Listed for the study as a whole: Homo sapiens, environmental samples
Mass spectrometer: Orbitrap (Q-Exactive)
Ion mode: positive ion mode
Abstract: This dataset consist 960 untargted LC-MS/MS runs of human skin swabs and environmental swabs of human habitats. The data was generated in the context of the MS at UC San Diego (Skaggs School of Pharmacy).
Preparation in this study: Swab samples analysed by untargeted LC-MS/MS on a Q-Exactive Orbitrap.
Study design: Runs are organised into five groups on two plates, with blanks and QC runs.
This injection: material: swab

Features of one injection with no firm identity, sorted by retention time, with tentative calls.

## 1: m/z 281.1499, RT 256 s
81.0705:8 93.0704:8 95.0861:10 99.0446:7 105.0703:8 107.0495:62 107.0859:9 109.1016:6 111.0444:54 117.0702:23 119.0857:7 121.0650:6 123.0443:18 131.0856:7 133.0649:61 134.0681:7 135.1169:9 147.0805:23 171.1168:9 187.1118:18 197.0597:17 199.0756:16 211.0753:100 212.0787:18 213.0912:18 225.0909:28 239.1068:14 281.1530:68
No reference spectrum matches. Candidate ion formulas, none certain: C14H21N2O4+, score 0.81. Top candidate: [M+H]+ of C14H20N2O4. If C14H21N2O4+: fragment formulas: 199.0756 C13H11O2+, 187.1118 C13H15O+, 171.1168 C13H15+, 147.0805 C10H11O+, 135.1169 C10H15+, 133.0649 C9H9O+, 131.0856 C10H11+, 123.0443 C7H7O2+, 121.0650 C8H9O+, 119.0857 C9H11+, 117.0702 C9H9+, 111.0444 C6H7O2+, 109.1016 C8H13+, 107.0859 C8H11+, 107.0495 C7H7O+, 105.0703 C8H9+, 99.0446 C5H7O2+, 95.0861 C7H11+, 93.0704 C7H9+, 81.0705 C6H9+.

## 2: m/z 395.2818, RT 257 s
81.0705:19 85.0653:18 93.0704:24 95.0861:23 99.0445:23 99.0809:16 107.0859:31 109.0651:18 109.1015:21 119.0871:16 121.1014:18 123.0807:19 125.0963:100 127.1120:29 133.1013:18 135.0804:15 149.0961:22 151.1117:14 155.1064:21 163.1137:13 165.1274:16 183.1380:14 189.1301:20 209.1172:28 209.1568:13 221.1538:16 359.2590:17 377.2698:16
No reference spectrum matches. Candidate ion formulas, none certain: C20H43O5S+, score 0.12; C22H40N2O2P+, score 0.10. By mass alone: 165.1274 C11H17O+, 151.1117 C10H15O+, 149.0961 C10H13O+, 133.1013 C10H13+, 127.1120 C8H15O+, 121.1014 C9H13+, 109.1015 C8H13+, 109.0651 C7H9O+, 107.0859 C8H11+, 99.0809 C6H11O+, 99.0445 C5H7O2+, 95.0861 C7H11+, 93.0704 C7H9+, 85.0653 C5H9O+, 81.0705 C6H9+.

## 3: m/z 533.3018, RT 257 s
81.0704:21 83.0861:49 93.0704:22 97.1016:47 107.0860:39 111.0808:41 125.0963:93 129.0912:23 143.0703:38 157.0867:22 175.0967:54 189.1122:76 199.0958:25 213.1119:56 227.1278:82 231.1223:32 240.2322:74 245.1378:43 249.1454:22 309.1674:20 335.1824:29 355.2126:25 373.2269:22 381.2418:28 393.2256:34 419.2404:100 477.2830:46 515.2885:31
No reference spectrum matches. Formula: undetermined. By mass alone: 157.0867 C8H13O3+, 143.0703 C7H11O3+, 129.0912 C7H13O2+, 111.0808 C7H11O+, 107.0860 C8H11+, 97.1016 C7H13+, 93.0704 C7H9+, 83.0861 C6H11+, 81.0704 C6H9+.

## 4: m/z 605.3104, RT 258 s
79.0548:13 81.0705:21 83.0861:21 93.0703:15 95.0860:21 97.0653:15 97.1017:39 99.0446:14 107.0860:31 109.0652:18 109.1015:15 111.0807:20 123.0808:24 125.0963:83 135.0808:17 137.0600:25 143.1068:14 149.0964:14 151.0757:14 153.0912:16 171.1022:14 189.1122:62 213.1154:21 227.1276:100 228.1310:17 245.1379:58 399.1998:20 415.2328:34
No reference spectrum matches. Formula: undetermined. By mass alone: 171.1022 C9H15O3+, 151.0757 C9H11O2+, 149.0964 C10H13O+, 143.1068 C8H15O2+, 111.0807 C7H11O+, 109.1015 C8H13+, 109.0652 C7H9O+, 107.0860 C8H11+, 99.0446 C5H7O2+, 97.1017 C7H13+, 97.0653 C6H9O+, 95.0860 C7H11+, 93.0703 C7H9+, 83.0861 C6H11+, 81.0705 C6H9+, 79.0548 C6H7+.

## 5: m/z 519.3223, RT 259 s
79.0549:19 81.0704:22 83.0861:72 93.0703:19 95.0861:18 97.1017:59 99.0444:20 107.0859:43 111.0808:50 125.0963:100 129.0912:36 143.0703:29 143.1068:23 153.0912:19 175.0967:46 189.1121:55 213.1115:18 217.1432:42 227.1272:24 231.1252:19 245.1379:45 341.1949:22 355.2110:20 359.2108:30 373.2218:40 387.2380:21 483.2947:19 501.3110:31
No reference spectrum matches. Formula: undetermined. Losses from the precursor: H2O to 501.3110. By mass alone: 143.1068 C8H15O2+, 143.0703 C7H11O3+, 129.0912 C7H13O2+, 111.0808 C7H11O+, 107.0859 C8H11+, 99.0444 C5H7O2+, 97.1017 C7H13+, 95.0861 C7H11+, 93.0703 C7H9+, 83.0861 C6H11+, 81.0704 C6H9+, 79.0549 C6H7+.

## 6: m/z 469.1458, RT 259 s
81.0706:3[C6H9+] 83.0861:2[C6H11+] 87.0810:3[C5H11O+] 93.0704:3[C7H9+] 95.0495:2[C6H7O+] 95.0862:4[C7H11+] 97.1017:4[C7H13+] 99.0446:4[C5H7O2+] 107.0860:4[C8H11+] 109.0652:2[C7H9O+] 109.1017:2[C8H13+] 111.0809:2[C7H11O+] 123.0808:2 125.0963:6 133.1014:3[C10H13+] 135.0805:2 149.0961:3[C10H13O+] 151.1118:2[C10H15O+] 161.0962:2[C11H13O+] 163.1118:2[C11H15O+] 189.1148:3 193.0133:16[C9H5O5+] 227.1274:3[C12H19O4+] 233.0780:2[C11H14NaO4+] 261.0797:3 435.2761:3 451.2316:4 469.1469:100[precursor]
Best ion formula, uncertain: C23H26NaO9+. Another ion of the same compound would help confirm this.

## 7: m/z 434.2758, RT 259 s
81.0705:10[C6H9+] 83.0862:10[C6H11+] 93.0704:9[C7H9+] 95.0860:9[C7H11+] 97.1017:27[C7H13+] 99.0446:8[C5H7O2+] 107.0860:14[C8H11+] 109.1015:52[C8H13+] 119.0857:8[C9H11+] 123.1171:7[C9H15+] 125.0963:53 135.0805:8 143.0951:7 153.0910:9[C9H13O2+] 155.1066:11[C9H15O2+] 171.1016:10[C9H15O3+] 173.1174:24[C9H17O3+] 189.1121:51[C9H17O4+] 202.1071:8[C9H16NO4+] 227.1277:100[C12H19O4+] 228.1311:17 229.1434:64[C12H21O4+] 230.1468:11 245.1381:67[C12H21O5+] 246.1411:10 335.1835:8 399.2378:71[C21H35O7+ (H2O + NH3 lost)] 400.2415:20
C21H40NO8+; most likely C21H36O8 as [M+NH4]+. No structure assigned.

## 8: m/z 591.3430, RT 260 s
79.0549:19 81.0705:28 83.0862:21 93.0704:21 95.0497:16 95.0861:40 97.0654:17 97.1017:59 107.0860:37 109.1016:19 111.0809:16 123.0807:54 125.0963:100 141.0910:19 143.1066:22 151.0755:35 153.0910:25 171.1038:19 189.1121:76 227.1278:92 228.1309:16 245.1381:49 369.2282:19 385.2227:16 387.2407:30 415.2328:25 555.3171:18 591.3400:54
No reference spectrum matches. Candidate ion formulas, none certain: C35H47N2O6+, score 0.31. By mass alone: 143.1066 C8H15O2+, 141.0910 C8H13O2+, 111.0809 C7H11O+, 109.1016 C8H13+, 107.0860 C8H11+, 97.1017 C7H13+, 97.0654 C6H9O+, 95.0861 C7H11+, 95.0497 C6H7O+, 93.0704 C7H9+, 83.0862 C6H11+, 81.0705 C6H9+, 79.0549 C6H7+.

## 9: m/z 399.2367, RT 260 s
79.0549:9[C6H7+] 81.0705:21[C6H9+] 83.0861:29[C6H11+] 85.0654:7[C5H9O+] 91.0547:6[C7H7+] 93.0704:11[C7H9+] 95.0861:14[C7H11+] 97.1017:67[C7H13+] 99.0445:10[C5H7O2+] 107.0859:26[C8H11+] 109.1015:100[C8H13+] 110.1048:9 111.0807:9[C7H11O+] 119.0857:13[C9H11+] 125.0963:84 126.0995:8 135.0805:10 137.0961:8[C9H13O+] 143.1066:6[C8H15O2+] 153.0911:9[C9H13O2+] 155.1065:11[C9H15O2+] 167.0703:7[C9H11O3+] 171.1015:12[C9H15O3+] 173.1174:24[C9H17O3+] 189.1121:64[C9H17O4+] 227.1277:49[C12H19O4+] 228.1314:7 399.2378:84[precursor]
C21H35O7+; most likely C21H34O7 as [M+H]+. No structure assigned.

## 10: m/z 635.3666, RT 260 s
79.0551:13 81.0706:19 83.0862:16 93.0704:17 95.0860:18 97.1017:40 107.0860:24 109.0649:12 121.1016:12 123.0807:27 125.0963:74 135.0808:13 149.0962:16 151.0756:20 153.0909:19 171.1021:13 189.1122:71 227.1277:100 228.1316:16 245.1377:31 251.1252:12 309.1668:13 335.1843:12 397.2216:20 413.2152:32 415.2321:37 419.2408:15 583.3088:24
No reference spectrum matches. Formula: undetermined. By mass alone: 171.1021 C9H15O3+, 149.0962 C10H13O+, 121.1016 C9H13+, 109.0649 C7H9O+, 107.0860 C8H11+, 97.1017 C7H13+, 95.0860 C7H11+, 93.0704 C7H9+, 83.0862 C6H11+.

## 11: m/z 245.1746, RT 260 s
79.0549:13[C6H7+] 81.0705:48[C6H9+] 83.0861:48[C6H11+] 85.0654:9[C5H9O+] 93.0704:21[C7H9+] 95.0861:45[C7H11+] 97.0653:26[C6H9O+] 97.1017:55[C7H13+] 107.0859:52[C8H11+] 109.1017:18[C8H13+] 111.0808:20[C7H11O+] 121.1014:31[C9H13+] 123.1173:11[C9H15+] 124.0871:59 125.0963:51 131.0858:14[C10H11+] 135.1171:8[C10H15+] 139.1119:9[C9H15O+] 145.1011:9[C11H13+] 149.1325:10[C11H17+ (C2H8O4 lost)] 163.1481:100[C12H19+ (CH6O4 lost)] 164.1516:16 173.1325:41[C13H17+ (H8O4 lost)] 181.1588:50[C12H21O+ (CH2O2 + H2O lost)] 189.1122:32[C9H17O4+ (C4H8 lost)] 191.1430:9[C13H19O+ (3 H2O lost)] 209.1534:8[C13H21O2+ (2 H2O lost)] 245.1744:99[precursor]
[M+H]+ of C13H24O4; a weak lead is Brassylic acid, O=C(O)CCCCCCCCCCCC(=O)O or something close to it. Likely class: Fatty Acyls.
Chance of each structure for C13H24O4 [M+H]+: Brassylic acid, O=C(O)CCCCCCCCCCCC(=O)O 0.51; other 0.49

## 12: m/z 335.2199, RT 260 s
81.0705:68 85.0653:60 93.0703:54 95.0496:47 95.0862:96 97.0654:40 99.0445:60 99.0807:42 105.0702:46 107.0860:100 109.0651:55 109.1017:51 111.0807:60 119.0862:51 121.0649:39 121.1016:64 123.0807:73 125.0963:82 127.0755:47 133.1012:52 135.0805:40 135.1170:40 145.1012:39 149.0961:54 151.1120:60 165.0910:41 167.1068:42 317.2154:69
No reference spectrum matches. Formula: undetermined. By mass alone: 151.1120 C10H15O+, 149.0961 C10H13O+, 145.1012 C11H13+, 135.1170 C10H15+, 133.1012 C10H13+, 127.0755 C7H11O2+, 121.1016 C9H13+, 121.0649 C8H9O+, 119.0862 C9H11+, 111.0807 C7H11O+, 109.1017 C8H13+, 109.0651 C7H9O+, 107.0860 C8H11+, 105.0702 C8H9+, 99.0807 C6H11O+, 99.0445 C5H7O2+, 97.0654 C6H9O+, 95.0862 C7H11+, 95.0496 C6H7O+, 93.0703 C7H9+, 85.0653 C5H9O+, 81.0705 C6H9+.

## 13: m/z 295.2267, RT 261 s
81.0705:31[C6H9+] 83.0861:14[C6H11+] 85.0653:13[C5H9O+] 93.0704:27[C7H9+] 95.0860:39[C7H11+] 99.0445:13[C5H7O2+] 99.0809:18[C6H11O+] 105.0703:12[C8H9+] 107.0495:23[C7H7O+] 107.0859:36[C8H11+] 109.0652:15[C7H9O+] 109.1015:27[C8H13+] 111.0821:13 119.0858:16[C9H11+] 121.1014:39[C9H13+] 123.0807:21 125.0962:27 133.0649:19[C9H9O+] 133.1014:15[C10H13+] 135.1169:26[C10H15+] 137.0961:12[C9H13O+] 147.1188:12 149.1325:16[C11H17+] 177.1638:42[C13H21+] 209.1172:28[C12H17O3+ (C6H14 lost)] 211.0753:100 212.0787:20 277.2209:38
C18H31O3+; most likely C18H30O3 as [M+H]+. No structure assigned.

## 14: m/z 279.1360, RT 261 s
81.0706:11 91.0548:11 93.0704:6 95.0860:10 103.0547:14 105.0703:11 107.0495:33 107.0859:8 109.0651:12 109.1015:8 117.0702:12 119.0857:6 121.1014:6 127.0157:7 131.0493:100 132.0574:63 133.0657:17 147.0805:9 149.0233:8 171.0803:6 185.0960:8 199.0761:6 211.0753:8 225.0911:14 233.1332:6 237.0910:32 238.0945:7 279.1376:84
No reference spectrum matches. Candidate ion formulas, none certain: C12H24O5P+, score 0.27. By mass alone: 121.1014 C9H13+, 119.0857 C9H11+, 117.0702 C9H9+, 109.1015 C8H13+, 109.0651 C7H9O+, 107.0859 C8H11+, 107.0495 C7H7O+, 105.0703 C8H9+, 103.0547 C8H7+, 95.0860 C7H11+, 93.0704 C7H9+, 91.0548 C7H7+, 81.0706 C6H9+.

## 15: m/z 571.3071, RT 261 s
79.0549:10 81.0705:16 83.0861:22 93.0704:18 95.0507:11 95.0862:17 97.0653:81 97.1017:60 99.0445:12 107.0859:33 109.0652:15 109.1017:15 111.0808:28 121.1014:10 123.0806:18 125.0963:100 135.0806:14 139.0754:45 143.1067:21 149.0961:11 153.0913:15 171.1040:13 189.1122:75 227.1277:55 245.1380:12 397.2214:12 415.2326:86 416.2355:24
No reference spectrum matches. Candidate ion formulas, none certain: C24H47N2O13+, score 0.25. By mass alone: 149.0961 C10H13O+, 143.1067 C8H15O2+, 121.1014 C9H13+, 111.0808 C7H11O+, 109.1017 C8H13+, 109.0652 C7H9O+, 107.0859 C8H11+, 99.0445 C5H7O2+, 97.1017 C7H13+, 97.0653 C6H9O+, 95.0862 C7H11+, 93.0704 C7H9+, 83.0861 C6H11+, 81.0705 C6H9+, 79.0549 C6H7+.

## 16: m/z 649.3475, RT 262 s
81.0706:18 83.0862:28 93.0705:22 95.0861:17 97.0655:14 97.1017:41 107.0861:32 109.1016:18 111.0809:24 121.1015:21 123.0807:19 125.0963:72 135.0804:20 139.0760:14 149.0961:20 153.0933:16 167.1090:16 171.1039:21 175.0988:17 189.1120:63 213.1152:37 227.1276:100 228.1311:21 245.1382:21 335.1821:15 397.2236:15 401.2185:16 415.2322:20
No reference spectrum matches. Candidate ion formulas, none certain: C37H49N2O8+, score 0.10. By mass alone: 149.0961 C10H13O+, 139.0760 C8H11O2+, 121.1015 C9H13+, 111.0809 C7H11O+, 109.1016 C8H13+, 107.0861 C8H11+, 97.1017 C7H13+, 97.0655 C6H9O+, 95.0861 C7H11+, 93.0705 C7H9+, 83.0862 C6H11+, 81.0706 C6H9+.

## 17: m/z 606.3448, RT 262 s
81.0705:15[C6H9+] 83.0861:24[C6H11+] 93.0704:20[C7H9+] 95.0861:19[C7H11+] 97.0653:38[C6H9O+] 97.1017:49[C7H13+] 107.0859:25[C8H11+] 111.0821:20 123.0807:14 125.0963:87 135.0806:14 139.0754:67[C8H11O2+] 143.1067:14[C8H15O2+] 153.0909:14[C9H13O2+] 167.0705:35[C9H11O3+] 171.1017:21[C9H15O3+] 189.1121:79[C9H17O4+] 213.1119:18[C11H17O4+] 227.1276:100[C12H19O4+] 245.1424:32 369.2272:20[C20H33O6+] 383.2068:15[C20H31O7+] 387.2398:24 397.2217:13[C21H33O7+] 415.2326:69[C21H35O8+] 416.2362:22 553.3004:20[C29H45O10+ (2 H2O + NH3 lost)] 571.3116:17[C29H47O11+ (H2O + NH3 lost)]
Best ion formula, uncertain: C29H52NO12+.

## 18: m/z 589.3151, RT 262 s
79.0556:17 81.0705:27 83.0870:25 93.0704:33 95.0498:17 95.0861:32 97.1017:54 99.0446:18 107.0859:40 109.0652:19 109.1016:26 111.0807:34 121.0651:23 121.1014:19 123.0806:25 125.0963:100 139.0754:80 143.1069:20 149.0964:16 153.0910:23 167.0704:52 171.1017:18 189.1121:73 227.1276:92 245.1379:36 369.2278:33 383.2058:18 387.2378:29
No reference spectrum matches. Candidate ion formulas, none certain: C36H45O7+, score 0.45. By mass alone: 171.1017 C9H15O3+, 149.0964 C10H13O+, 143.1069 C8H15O2+, 121.1014 C9H13+, 121.0651 C8H9O+, 111.0807 C7H11O+, 109.1016 C8H13+, 109.0652 C7H9O+, 107.0859 C8H11+, 99.0446 C5H7O2+, 97.1017 C7H13+, 95.0861 C7H11+, 95.0498 C6H7O+, 93.0704 C7H9+, 81.0705 C6H9+.

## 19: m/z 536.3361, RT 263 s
86.0960:11[C5H12N+] 95.0859:4[C7H11+] 104.1074:47[C5H14NO+] 107.0859:6[C8H11+] 125.0000:5[C2H6O4P+] 125.0962:8 184.0733:100[C5H15NO4P+] 185.0771:6 393.2241:4 419.2393:5 518.3242:18[C26H49NO7P+ (H2O lost)] 519.3311:8 536.3303:22[precursor]
Tentatively the lipid LPC 18:2;O (C26H50NO8P, [M+H]+).
